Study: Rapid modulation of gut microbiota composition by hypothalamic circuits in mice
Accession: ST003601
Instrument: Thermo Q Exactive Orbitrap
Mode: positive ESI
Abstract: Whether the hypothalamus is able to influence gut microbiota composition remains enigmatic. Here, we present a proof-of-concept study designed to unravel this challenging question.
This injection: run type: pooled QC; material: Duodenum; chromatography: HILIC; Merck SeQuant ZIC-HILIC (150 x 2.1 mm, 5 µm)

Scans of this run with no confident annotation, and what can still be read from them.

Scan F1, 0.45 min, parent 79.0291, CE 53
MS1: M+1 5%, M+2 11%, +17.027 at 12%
52.0186 → 1000 (C3H2N+ loss of HCN)
52.4406 → 81
53.7106 → 78
54.0396 → 82
55.1778 → 91
75.2685 → 98
79.0289 → 109 (C4H3N2+ (precursor))
Likely formula C4H2N2 ([M+H]+, ion C4H3N2+). A better scan would help confirm this. (p = 0.89).
Possible structures for C4H2N2 [M+H]+ (probability): fumaronitrile, N#CC=CC#N: 30%; something else: 70%

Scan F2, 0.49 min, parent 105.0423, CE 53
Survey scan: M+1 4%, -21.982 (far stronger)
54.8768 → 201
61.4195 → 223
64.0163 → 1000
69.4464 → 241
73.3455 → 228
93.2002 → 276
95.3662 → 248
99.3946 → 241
Ion formula C4H6N2Na+; adduct and structure open. This ion alone may not settle the call. Some main peaks are unassigned, so the spectrum may be mixed.

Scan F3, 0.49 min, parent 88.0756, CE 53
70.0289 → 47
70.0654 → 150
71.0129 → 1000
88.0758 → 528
Ion formula C4H10NO+; adduct and structure open. A better scan would help confirm this. Some main peaks are unassigned, so the spectrum may be mixed. The spectrum may be mixed.

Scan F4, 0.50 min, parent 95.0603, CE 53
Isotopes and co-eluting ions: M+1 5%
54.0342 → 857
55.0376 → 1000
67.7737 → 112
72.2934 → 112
Ion formula C5H7N2+; adduct and structure open. Some main peaks are unassigned, so the spectrum may be mixed.

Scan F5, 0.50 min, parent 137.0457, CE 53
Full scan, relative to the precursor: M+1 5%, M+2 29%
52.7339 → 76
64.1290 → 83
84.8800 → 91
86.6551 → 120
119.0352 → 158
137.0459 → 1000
Ion formula C5H5N4O+; adduct and structure open. A better scan would help confirm this.

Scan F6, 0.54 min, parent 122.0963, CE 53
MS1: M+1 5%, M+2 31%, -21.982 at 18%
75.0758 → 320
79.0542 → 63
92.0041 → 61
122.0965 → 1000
Ion formula probably C8H12N+.

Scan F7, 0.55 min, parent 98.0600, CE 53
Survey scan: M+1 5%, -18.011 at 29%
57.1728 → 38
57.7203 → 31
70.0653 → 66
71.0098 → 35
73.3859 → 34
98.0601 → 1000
Ion formula C5H8NO+; adduct and structure open. A better scan would help confirm this.

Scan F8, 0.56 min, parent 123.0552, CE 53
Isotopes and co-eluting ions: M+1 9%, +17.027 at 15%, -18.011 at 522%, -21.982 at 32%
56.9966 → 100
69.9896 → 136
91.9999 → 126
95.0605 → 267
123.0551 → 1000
Ion formula C6H7N2O+; adduct and structure open.

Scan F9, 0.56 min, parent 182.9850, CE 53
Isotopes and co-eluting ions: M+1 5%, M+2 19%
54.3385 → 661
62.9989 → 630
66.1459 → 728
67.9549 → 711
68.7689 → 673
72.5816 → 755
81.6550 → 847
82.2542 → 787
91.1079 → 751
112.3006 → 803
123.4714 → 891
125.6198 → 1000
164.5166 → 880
Reads as inorganic or metal-containing ion. A better scan would help confirm this. (p = 0.78)

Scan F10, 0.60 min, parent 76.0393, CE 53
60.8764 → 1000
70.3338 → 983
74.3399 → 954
Ion formula probably C2H6NO2+. A better scan would help confirm this. Some main peaks are unassigned, so the spectrum may be mixed.

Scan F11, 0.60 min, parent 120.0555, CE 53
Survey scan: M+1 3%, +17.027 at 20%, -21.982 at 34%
52.0186 → 1000 (C3H2N+ loss of C3H4N2)
70.3180 → 144
71.6602 → 137
78.6051 → 159
79.0291 → 471 (C4H3N2+ loss of C2H3N)
82.3309 → 139
83.8519 → 143
84.3555 → 170
109.4439 → 167
Ion formula C6H6N3+; adduct and structure open. (p = 1.00)

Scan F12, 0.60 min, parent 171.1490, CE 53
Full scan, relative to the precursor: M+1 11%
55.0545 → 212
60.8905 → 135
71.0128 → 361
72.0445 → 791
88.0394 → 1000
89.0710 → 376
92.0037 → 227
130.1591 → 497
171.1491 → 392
Ion formula probably C9H19N2O+. Some main peaks are unassigned, so the spectrum may be mixed.

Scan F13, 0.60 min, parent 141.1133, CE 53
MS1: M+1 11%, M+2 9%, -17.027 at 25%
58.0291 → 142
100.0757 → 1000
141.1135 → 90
Ion formula probably C6H13N4+.

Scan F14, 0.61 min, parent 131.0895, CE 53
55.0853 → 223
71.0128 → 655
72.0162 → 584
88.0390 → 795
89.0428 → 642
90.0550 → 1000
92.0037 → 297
Likely formula C6H11NO2 ([M+H]+, ion C6H12NO2+). What was isolated is the M+1 isotope of that ion. (p = 0.89) The spectrum may be mixed.

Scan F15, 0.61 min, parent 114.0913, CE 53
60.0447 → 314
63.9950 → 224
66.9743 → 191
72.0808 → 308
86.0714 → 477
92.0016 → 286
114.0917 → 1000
Ion formula probably C6H12NO+. The spectrum may be mixed.

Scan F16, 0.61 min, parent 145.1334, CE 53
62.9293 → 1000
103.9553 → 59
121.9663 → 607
Ion formula C7H17N2O+; adduct and structure open. This ion alone may not settle the call. Some main peaks are unassigned, so the spectrum may be mixed. The spectrum may be mixed.

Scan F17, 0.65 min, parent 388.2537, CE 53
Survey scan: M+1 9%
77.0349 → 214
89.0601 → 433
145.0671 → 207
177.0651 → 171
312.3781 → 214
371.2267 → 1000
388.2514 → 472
Ion formula probably C16H38NO9+.

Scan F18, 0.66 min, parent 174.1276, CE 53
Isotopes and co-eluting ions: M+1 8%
91.0544 → 303 (C7H7+ loss of C5H9N)
92.0002 → 302
100.0536 → 143
116.0296 → 138
117.0576 → 239 (C8H7N+•)
130.0658 → 180 (C9H8N+ loss of C3H8)
132.0812 → 209 (C9H10N+ loss of C3H6)
144.0810 → 426 (C10H10N+ loss of C2H6)
164.1421 → 151
174.1279 → 1000 (C12H16N+ (precursor))
Likely formula C12H15N ([M+H]+, ion C12H16N+). (p = 0.75).
Possible structures for C12H15N [M+H]+ (probability): 2,2,4-Trimethyl-1,2-dihydroquinoline, CC1=CC(C)(C)Nc2ccccc21: 33%; 3-butyl-1H-indole, CCCCc1c[nH]c2ccccc12: 7%; 2-ethyl-6-methyl-3,4-dihydroquinoline, CCC1=Nc2ccc(C)cc2CC1: 3%; something else: 57%

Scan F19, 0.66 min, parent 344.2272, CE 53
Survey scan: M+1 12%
89.0600 → 315 (C4H9O2+ (piece *CCOCCO))
197.2006 → 229
308.9220 → 214
327.2021 → 1000 (C14H31O8+ loss of NH3)
[M+NH4]+ of C14H30O8, probably heptaethylene glycol, OCCOCCOCCOCCOCCOCCOCCO. A better scan would help confirm this. (p = 0.88).
Possible structures for C14H30O8 [M+NH4]+ (probability): heptaethylene glycol, OCCOCCOCCOCCOCCOCCOCCO: 88%; something else: 12%

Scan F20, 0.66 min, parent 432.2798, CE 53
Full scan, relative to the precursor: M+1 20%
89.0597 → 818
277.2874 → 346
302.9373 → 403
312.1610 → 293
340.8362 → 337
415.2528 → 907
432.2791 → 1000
Ion formula probably C18H42NO10+. A better scan would help confirm this.

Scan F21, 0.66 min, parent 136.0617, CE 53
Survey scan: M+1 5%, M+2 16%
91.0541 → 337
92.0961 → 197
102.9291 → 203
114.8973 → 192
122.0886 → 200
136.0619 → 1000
Ion formula probably C5H6N5+.

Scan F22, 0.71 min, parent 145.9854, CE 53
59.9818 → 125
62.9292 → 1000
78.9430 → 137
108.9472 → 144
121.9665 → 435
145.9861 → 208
Reads as inorganic or metal-containing ion. (p = 0.65)

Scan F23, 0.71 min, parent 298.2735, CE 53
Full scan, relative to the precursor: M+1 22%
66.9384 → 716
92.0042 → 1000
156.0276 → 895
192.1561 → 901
Ion formula probably C18H36NO2+. A better scan would help confirm this. Some main peaks are unassigned, so the spectrum may be mixed.

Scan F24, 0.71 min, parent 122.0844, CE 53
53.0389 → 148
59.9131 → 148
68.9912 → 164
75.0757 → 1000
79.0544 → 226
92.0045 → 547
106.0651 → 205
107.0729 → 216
Small ions: 106.0651 C7H8N+, 79.0544 C6H7+, 53.0389 C4H5+. Formula: undetermined. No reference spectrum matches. The spectrum may be mixed.

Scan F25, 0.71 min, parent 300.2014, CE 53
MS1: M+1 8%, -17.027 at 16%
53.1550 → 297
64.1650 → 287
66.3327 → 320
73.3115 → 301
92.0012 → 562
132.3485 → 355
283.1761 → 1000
Ion formula C12H30NO7+; adduct and structure open. A better scan would help confirm this. Some main peaks are unassigned, so the spectrum may be mixed.

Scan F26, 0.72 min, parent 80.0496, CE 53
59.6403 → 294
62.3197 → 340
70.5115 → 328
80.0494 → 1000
Ion formula probably C5H6N+. This ion alone may not settle the call. The spectrum may be mixed.

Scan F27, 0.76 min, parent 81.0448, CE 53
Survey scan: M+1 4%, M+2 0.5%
53.9979 → 423
54.0342 → 1000 (C3H4N+ loss of HCN)
81.0449 → 551 (C4H5N2+ (precursor))
Likely formula C4H4N2 ([M+H]+, ion C4H5N2+). (p = 0.88).
Possible structures for C4H4N2 [M+H]+ (probability): Pyrimidine, c1cncnc1: 29%; Pyridazine, c1ccnnc1: 7%; Pyrazine, c1cnccn1: 7%; something else: 57%

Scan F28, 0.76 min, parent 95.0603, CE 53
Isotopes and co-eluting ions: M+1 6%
54.0343 → 1000 (C3H4N+ loss of C2H3N)
Ion formula C5H7N2+; adduct and structure open. (p = 1.00)

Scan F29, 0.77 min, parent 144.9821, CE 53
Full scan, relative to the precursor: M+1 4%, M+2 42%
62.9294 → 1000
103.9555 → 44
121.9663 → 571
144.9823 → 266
Reads as inorganic or metal-containing ion. (p = 0.80)
